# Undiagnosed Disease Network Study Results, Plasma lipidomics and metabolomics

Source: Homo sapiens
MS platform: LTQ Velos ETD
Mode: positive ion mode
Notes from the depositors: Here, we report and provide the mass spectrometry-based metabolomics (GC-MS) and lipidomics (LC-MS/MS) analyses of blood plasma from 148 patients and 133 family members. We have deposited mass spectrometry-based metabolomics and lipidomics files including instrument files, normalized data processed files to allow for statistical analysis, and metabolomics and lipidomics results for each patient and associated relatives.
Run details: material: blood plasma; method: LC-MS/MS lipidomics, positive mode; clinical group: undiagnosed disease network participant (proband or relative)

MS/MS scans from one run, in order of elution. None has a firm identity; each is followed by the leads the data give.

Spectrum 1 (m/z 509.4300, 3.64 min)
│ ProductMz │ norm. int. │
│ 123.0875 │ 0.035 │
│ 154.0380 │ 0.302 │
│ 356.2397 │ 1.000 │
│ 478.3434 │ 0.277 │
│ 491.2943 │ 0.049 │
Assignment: Tentative composition C30H57N2O4+. A better scan would help confirm this.

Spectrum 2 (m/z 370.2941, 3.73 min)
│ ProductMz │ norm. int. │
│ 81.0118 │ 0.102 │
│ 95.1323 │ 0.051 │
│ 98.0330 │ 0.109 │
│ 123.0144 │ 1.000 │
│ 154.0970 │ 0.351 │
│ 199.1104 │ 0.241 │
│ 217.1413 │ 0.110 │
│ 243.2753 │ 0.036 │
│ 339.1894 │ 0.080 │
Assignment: Tentative composition C21H40NO4+. A better scan would help confirm this.

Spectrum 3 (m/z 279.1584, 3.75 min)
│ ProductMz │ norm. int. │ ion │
│ 95.0847 │ 0.060 │ C7H11+ │
│ 109.1006 │ 0.067 │ C8H13+ │
│ 123.1155 │ 0.053 │ C9H15+ │
│ 133.0858 │ 0.078 │  │
│ 149.0231 │ 1.000 │ C8H5O3+ │
│ 220.9704 │ 0.047 │  │
│ 248.9562 │ 0.034 │  │
│ 279.1569 │ 0.235 │ C16H23O4+ (precursor) │
Assignment: [M+H]+ of C16H22O4; a weak lead is Dibutyl phthalate, CCCCOC(=O)c1ccccc1C(=O)OCCCC or something close to it. (p = 0.51).
Possible structures for C16H22O4 [M+H]+ (probability): 51% Dibutyl phthalate, CCCCOC(=O)c1ccccc1C(=O)OCCCC; 7% Diisobutyl phthalate, CC(C)COC(=O)c1ccccc1C(=O)OCC(C)C; 5% MEHP, CCCCC(CC)COC(=O)c1ccccc1C(=O)O; 37% none of these

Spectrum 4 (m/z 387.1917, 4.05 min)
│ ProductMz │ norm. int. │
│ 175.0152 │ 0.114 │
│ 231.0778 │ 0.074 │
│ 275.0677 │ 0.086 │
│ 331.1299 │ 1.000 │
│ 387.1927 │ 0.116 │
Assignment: Mass differences fit C4H8 to 331.1299. Candidate ion formulas, none certain: C19H32O6P+ (100% of fragment height). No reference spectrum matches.

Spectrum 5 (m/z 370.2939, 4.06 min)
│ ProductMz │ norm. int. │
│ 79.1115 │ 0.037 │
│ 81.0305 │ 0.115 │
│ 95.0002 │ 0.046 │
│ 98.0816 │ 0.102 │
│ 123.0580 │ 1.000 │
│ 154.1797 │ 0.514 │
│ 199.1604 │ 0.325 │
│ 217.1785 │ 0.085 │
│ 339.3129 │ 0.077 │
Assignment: Tentative composition C21H40NO4+. A better scan would help confirm this. Some main peaks are unassigned, so the spectrum may be mixed.

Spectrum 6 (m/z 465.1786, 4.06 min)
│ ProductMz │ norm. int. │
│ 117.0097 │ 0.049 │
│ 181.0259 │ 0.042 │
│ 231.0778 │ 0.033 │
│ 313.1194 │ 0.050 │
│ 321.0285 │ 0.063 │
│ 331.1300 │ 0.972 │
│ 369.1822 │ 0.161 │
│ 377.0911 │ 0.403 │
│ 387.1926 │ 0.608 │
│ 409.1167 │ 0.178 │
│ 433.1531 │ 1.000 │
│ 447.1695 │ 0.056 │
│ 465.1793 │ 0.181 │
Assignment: Mass differences fit CH4O to 433.1531, C4H8 to 409.1167. Candidate ion formulas, none certain: C20H35O8P2+ (100% of fragment height). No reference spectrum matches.

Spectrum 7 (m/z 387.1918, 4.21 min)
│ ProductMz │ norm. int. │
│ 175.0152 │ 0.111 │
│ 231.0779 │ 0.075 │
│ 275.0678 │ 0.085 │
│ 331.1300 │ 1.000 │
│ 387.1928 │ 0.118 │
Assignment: Mass differences fit C4H8 to 331.1300. Candidate ion formulas, none certain: C19H32O6P+ (100% of fragment height). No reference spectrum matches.

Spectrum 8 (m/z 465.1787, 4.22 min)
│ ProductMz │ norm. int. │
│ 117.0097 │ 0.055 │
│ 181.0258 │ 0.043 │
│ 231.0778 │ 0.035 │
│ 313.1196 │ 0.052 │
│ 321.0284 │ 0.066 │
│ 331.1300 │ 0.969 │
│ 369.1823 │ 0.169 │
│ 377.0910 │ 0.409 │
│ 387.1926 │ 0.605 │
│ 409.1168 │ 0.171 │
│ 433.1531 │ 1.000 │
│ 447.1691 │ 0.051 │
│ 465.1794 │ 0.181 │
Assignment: Mass differences fit CH4O to 433.1531, C4H8 to 409.1168. Candidate ion formulas, none certain: C20H35O8P2+ (100% of fragment height). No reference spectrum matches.

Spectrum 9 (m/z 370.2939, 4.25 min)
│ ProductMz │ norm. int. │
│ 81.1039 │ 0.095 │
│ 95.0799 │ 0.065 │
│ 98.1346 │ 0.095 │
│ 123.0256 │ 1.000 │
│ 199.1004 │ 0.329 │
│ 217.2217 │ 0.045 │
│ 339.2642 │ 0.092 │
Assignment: Tentative composition C21H40NO4+. A better scan would help confirm this.

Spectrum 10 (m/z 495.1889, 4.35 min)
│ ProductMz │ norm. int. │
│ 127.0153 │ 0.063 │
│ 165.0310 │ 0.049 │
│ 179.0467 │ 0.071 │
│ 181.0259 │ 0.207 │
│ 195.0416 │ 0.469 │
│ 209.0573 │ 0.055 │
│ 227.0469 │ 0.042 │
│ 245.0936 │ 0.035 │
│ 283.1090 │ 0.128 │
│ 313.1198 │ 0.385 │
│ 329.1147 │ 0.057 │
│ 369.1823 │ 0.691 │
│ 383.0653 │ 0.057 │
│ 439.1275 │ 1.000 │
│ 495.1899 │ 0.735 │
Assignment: Mass differences fit C4H8 to 439.1275. Candidate ion formulas, none certain: C21H37O9P2+ (97% of fragment height). If right, neutral C21H36O9P2, [M+H]+. Under C21H37O9P2+: assigned ions: 439.1275 C17H29O9P2+, 383.0653 C13H21O9P2+, 369.1823 C19H30O5P+, 329.1147 C15H22O6P+, 313.1198 C15H22O5P+, 283.1090 C14H20O4P+, 227.0469 C10H12O4P+, 209.0573 C7H14O5P+, 195.0416 C6H12O5P+, 181.0259 C5H10O5P+, 179.0467 C6H12O4P+, 165.0310 C5H10O4P+, 127.0153 C2H8O4P+. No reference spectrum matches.

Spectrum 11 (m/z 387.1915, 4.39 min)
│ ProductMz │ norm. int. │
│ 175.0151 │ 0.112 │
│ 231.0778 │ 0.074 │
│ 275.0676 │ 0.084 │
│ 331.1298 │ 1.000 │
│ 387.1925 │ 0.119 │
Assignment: Mass differences fit C4H8 to 331.1298. Candidate ion formulas, none certain: C19H32O6P+ (100% of fragment height). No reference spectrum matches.

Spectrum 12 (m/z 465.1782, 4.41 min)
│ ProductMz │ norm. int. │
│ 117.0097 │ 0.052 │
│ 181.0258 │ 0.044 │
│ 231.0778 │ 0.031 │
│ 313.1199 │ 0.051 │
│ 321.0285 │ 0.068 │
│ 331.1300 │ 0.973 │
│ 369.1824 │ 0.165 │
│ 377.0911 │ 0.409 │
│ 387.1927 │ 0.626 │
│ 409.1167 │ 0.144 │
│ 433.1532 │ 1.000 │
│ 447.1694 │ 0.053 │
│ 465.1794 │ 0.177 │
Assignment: Mass differences fit CH4O to 433.1532, C4H8 to 409.1167. Candidate ion formulas, none certain: C20H35O8P2+ (100% of fragment height). If right, neutral C20H34O8P2, [M+H]+. Under C20H35O8P2+: fragment formulas: 447.1694 C20H33O7P2+, 433.1532 C19H31O7P2+, 409.1167 C16H27O8P2+, 377.0911 C15H23O7P2+, 369.1824 C19H30O5P+, 321.0285 C11H15O7P2+, 313.1199 C15H22O5P+, 181.0258 C5H10O5P+. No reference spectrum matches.

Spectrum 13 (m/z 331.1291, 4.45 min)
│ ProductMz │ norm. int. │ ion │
│ 101.0594 │ 0.057 │ C5H9O2+ │
│ 175.0151 │ 0.586 │ C6H8O4P+ │
│ 227.0465 │ 0.055 │ C10H12O4P+ │
│ 231.0778 │ 0.199 │ C10H16O4P+ │
│ 275.0676 │ 0.176 │ C11H16O6P+ (C4H8 lost) │
│ 331.1299 │ 1.000 │ C15H24O6P+ (precursor) │
Assignment: Tentative composition C15H24O6P+. (p = 0.50).
Possible structures for C15H23O6P [M+H]+ (probability): 15% CCCCOP(=O)(OCC1(CO)COC1)Oc1ccccc1 (in silico); 85% none of these

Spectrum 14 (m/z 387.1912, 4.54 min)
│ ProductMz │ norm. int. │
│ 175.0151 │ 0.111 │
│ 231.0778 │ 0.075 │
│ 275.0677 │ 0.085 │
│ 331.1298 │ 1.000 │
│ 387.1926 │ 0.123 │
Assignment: Mass differences fit C4H8 to 331.1298. Candidate ion formulas, none certain: C19H32O6P+ (100% of fragment height); C24H28NaO3+ (100% of fragment height). If right, neutral C19H31O6P, [M+H]+. Under C19H32O6P+: main product ions: 331.1298 C15H24O6P+, 275.0677 C11H16O6P+, 231.0778 C10H16O4P+, 175.0151 C6H8O4P+. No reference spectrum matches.

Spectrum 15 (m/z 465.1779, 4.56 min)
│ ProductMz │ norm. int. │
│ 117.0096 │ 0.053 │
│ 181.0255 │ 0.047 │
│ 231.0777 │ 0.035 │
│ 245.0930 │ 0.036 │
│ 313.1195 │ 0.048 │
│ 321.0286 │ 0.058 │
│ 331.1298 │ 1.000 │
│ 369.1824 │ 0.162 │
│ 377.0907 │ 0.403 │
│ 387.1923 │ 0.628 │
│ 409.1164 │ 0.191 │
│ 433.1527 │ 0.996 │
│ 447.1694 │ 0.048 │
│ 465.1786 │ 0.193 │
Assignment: Mass differences fit CH4O to 433.1527, C4H8 to 409.1164. Candidate ion formulas, none certain: C20H35O8P2+ (100% of fragment height). If right, neutral C20H34O8P2, [M+H]+. Under C20H35O8P2+: assigned ions: 447.1694 C20H33O7P2+, 433.1527 C19H31O7P2+, 409.1164 C16H27O8P2+, 377.0907 C15H23O7P2+, 369.1824 C19H30O5P+, 321.0286 C11H15O7P2+, 313.1195 C15H22O5P+, 181.0255 C5H10O5P+. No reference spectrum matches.
